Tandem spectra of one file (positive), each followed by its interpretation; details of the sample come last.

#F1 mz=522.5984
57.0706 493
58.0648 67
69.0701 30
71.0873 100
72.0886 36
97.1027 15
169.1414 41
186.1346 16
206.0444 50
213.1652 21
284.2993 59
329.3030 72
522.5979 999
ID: Composition C36H76N+; not identified further. Likely class: Organonitrogen compounds. This scan alone may not settle the call. Observed at 10.3 min.
Candidates for C36H75N [M+H]+, with the chance of each: 30% N,N-Didodecyl-1-dodecanamine, CCCCCCCCCCCCN(CCCCCCCCCCCC)CCCCCCCCCCCC | 10% 16-methyl-N-(16-methylheptadecyl)heptadecan-1-amine, CC(C)CCCCCCCCCCCCCCCNCCCCCCCCCCCCCCCC(C)C | 9% N-octadecan-2-yloctadecan-1-amine, CCCCCCCCCCCCCCCCCCNC(C)CCCCCCCCCCCCCCCC | 51% other
Fragment ions: 522.5979 C36H76N+ precursor | 69.0701 C5H9+ | 58.0648 C3H8N+ | 57.0706 C4H9+

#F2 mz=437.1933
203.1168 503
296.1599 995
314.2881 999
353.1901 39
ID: Best ion formula, uncertain: C24H30NaO6+. This scan alone may not settle the call. Much of the strong signal is not assigned to this ion. Observed at 10.3 min.

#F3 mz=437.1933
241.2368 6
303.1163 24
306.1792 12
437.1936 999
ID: Best ion formula, uncertain: C24H30NaO6+. Observed at 10.3 min.

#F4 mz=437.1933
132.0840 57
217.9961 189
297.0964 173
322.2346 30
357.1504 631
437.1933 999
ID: Best ion formula, uncertain: C24H30NaO6+. This scan alone may not settle the call. Observed at 10.3 min.

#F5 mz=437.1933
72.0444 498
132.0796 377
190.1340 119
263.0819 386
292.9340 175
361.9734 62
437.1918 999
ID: Best ion formula, uncertain: C24H30NaO6+. This scan alone may not settle the call. Much of the strong signal is not assigned to this ion. Observed at 10.3 min.

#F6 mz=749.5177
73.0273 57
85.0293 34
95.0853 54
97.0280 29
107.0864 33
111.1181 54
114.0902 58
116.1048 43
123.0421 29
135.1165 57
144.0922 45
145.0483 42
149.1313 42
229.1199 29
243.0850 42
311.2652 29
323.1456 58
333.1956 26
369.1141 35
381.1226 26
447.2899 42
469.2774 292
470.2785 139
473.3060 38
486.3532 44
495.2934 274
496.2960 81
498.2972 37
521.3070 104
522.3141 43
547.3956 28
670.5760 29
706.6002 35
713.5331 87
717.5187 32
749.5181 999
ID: Low-mass fragments fit 135.1165 C10H15+, 95.0853 C7H11+. Observed at 10.3 min.

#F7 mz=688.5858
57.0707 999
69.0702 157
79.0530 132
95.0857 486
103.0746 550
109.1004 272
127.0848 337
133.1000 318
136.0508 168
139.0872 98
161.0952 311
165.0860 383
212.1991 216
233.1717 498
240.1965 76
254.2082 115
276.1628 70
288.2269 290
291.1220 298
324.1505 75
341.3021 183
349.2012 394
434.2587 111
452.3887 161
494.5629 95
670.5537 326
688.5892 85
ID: Low-mass fragments fit 139.0872 C7H11N2O+, 133.1000 C10H13+, 109.1004 C8H13+, 95.0857 C7H11+, 69.0702 C5H9+. Observed at 10.4 min.

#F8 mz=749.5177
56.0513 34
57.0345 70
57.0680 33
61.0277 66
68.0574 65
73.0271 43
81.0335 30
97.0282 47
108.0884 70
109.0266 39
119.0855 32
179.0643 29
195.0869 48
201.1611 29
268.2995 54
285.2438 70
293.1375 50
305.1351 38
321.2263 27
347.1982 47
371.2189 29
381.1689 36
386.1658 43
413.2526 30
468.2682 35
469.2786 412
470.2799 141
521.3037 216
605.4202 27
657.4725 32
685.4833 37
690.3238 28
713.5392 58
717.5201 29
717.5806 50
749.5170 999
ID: Mass differences fit HCl to 713.5392. Low-mass fragments fit 119.0855 C9H11+, 81.0335 C5H5O+, 61.0277 C2H5O2+. Observed at 10.4 min.

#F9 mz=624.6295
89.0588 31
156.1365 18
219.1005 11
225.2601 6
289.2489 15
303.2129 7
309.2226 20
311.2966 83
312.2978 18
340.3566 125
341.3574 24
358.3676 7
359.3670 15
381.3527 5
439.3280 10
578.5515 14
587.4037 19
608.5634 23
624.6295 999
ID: Best ion formula, uncertain: C40H82NO3+. This scan alone may not settle the call. Observed at 10.4 min.

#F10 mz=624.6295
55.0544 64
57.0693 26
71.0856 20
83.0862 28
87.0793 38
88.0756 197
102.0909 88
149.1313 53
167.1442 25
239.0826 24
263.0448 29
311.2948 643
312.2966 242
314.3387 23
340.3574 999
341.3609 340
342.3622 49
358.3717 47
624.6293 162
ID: Tentatively 2-[2-hydroxyethyl(octadecyl)amino]ethyl octadecanoate, CCCCCCCCCCCCCCCCCCN(CCO)CCOC(=O)CCCCCCCCCCCCCCCCC or a related isomer (C40H81NO3, [M+H]+). Likely class: Fatty Acyls. Observed at 10.4 min.
Candidates for C40H81NO3 [M+H]+, with the chance of each: 69% 2-[2-hydroxyethyl(octadecyl)amino]ethyl octadecanoate, CCCCCCCCCCCCCCCCCCN(CCO)CCOC(=O)CCCCCCCCCCCCCCCCC | 31% other
Fragment ions: 624.6293 C40H82NO3+ precursor | 340.3574 C22H46NO+ | 311.2948 C20H39O2+ | 149.1313 C11H17+ | 102.0909 C5H12NO+ | 88.0756 C4H10NO+ | 55.0544 C4H7+

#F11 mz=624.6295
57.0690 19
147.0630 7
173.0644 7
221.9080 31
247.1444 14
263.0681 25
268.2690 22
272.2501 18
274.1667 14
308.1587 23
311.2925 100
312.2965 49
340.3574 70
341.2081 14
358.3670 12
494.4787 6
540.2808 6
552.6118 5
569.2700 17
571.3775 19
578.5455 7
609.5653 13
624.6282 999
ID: Best ion formula, uncertain: C40H82NO3+. Observed at 10.5 min.

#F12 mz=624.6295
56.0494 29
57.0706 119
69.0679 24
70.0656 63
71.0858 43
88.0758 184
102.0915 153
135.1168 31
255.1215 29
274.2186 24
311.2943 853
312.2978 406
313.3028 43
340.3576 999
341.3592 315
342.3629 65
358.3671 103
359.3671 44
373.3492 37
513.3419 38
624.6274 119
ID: Likely 2-[2-hydroxyethyl(octadecyl)amino]ethyl octadecanoate, CCCCCCCCCCCCCCCCCCN(CCO)CCOC(=O)CCCCCCCCCCCCCCCCC or a close isomer (C40H81NO3, [M+H]+). Likely class: Fatty Acyls. Observed at 10.5 min.
Candidates for C40H81NO3 [M+H]+, with the chance of each: 70% 2-[2-hydroxyethyl(octadecyl)amino]ethyl octadecanoate, CCCCCCCCCCCCCCCCCCN(CCO)CCOC(=O)CCCCCCCCCCCCCCCCC | 30% other
Fragment ions: 624.6274 C40H82NO3+ precursor | 358.3671 C22H48NO2+ | 340.3576 C22H46NO+ | 311.2943 C20H39O2+ | 102.0915 C5H12NO+ | 88.0758 C4H10NO+ | 71.0858 C5H11+ | 70.0656 C4H8N+ | 57.0706 C4H9+

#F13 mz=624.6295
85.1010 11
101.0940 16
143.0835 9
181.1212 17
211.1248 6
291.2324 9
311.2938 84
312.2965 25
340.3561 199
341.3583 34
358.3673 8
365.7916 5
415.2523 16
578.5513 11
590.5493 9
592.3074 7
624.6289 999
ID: Tentatively 2-[2-hydroxyethyl(octadecyl)amino]ethyl octadecanoate, CCCCCCCCCCCCCCCCCCN(CCO)CCOC(=O)CCCCCCCCCCCCCCCCC or a related isomer (C40H81NO3, [M+H]+). Observed at 10.5 min.
Candidates for C40H81NO3 [M+H]+, with the chance of each: 67% 2-[2-hydroxyethyl(octadecyl)amino]ethyl octadecanoate, CCCCCCCCCCCCCCCCCCN(CCO)CCOC(=O)CCCCCCCCCCCCCCCCC | 33% other
Fragment ions: 624.6289 C40H82NO3+ precursor | 358.3673 C22H48NO2+ | 340.3561 C22H46NO+ | 311.2938 C20H39O2+ | 181.1212 C11H17O2+ | 85.1010 C6H13+

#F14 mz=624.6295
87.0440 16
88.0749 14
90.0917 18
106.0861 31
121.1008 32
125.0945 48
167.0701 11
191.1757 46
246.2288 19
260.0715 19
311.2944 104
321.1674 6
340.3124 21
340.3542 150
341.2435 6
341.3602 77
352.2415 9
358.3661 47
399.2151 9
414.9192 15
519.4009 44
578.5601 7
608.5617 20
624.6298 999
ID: Composition C40H82NO3+; not identified further. This scan alone may not settle the call. Observed at 10.5 min.

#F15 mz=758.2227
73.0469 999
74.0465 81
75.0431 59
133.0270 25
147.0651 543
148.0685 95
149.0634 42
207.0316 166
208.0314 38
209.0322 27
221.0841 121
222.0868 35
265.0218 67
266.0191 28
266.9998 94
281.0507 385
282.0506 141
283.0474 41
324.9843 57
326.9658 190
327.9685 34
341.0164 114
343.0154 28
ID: Likely siloxane background ion. Observed at 10.6 min.

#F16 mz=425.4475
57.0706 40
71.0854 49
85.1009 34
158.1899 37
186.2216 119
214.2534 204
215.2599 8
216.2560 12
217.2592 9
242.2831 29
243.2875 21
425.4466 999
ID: Likely 1-dodecyl-3-tetradecylurea, CCCCCCCCCCCCCCNC(=O)NCCCCCCCCCCCC or a close isomer (C27H56N2O, [M+H]+). Likely class: Organic carbonic acids and derivatives. Observed at 10.6 min.
Candidates for C27H56N2O [M+H]+, with the chance of each: 73% 1-dodecyl-3-tetradecylurea, CCCCCCCCCCCCCCNC(=O)NCCCCCCCCCCCC | 27% other
Fragment ions: 425.4466 C27H57N2O+ precursor | 242.2831 C16H36N+ | 214.2534 C14H32N+ | 186.2216 C12H28N+ | 158.1899 C10H24N+ | 85.1009 C6H13+ | 71.0854 C5H11+ | 57.0706 C4H9+

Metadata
Organism or sample type: Tunicata
Instrument: 6545 Q-TOF LC/MS
Preparation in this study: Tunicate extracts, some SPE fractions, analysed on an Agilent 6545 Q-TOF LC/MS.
Material: tunicate
Method: Agilent 6545 Q-TOF LC/MS
Study: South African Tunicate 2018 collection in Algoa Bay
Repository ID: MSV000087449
